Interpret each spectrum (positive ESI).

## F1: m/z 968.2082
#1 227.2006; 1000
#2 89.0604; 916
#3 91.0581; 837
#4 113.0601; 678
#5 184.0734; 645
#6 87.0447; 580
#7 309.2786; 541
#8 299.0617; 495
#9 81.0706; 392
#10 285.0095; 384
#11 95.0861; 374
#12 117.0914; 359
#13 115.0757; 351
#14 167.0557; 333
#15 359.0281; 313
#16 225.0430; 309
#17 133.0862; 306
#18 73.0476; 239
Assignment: Fragments with one fitting formula: 89.0604 C4H9O2+, 87.0447 C4H7O2+, 81.0706 C6H9+. Possible markers: 89.0604 (polyethylene glycol unit). It comes off at 51.5 min.

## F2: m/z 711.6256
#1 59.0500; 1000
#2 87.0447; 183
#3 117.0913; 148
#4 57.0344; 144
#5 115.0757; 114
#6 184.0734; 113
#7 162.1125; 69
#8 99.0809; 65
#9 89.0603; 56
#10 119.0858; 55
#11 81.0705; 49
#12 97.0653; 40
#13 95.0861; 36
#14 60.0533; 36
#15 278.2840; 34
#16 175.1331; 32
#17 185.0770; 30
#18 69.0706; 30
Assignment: Fragments with one fitting formula: 89.0603 C4H9O2+, 87.0447 C4H7O2+, 59.0500 C3H7O+, 57.0344 C3H5O+. Tentative formulas, best first: C42H83N2O6+ 0.09. It comes off at 51.5 min.

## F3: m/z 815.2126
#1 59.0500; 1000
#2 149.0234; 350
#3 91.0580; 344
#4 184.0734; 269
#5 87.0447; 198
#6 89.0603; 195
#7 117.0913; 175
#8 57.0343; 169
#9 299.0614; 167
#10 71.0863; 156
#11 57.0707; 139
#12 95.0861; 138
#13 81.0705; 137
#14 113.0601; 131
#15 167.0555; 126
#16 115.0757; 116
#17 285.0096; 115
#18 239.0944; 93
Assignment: Fragments with one fitting formula: 89.0603 C4H9O2+, 87.0447 C4H7O2+, 81.0705 C6H9+, 71.0863 C5H11+, 59.0500 C3H7O+, 57.0707 C4H9+, 57.0343 C3H5O+. Possible markers: 89.0603 (polyethylene glycol unit). It comes off at 51.6 min.

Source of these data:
Sample origin: Theonella swinhoei
Mass spectrometer: Q Exactive
Sample: strain: yellow chemotype
Data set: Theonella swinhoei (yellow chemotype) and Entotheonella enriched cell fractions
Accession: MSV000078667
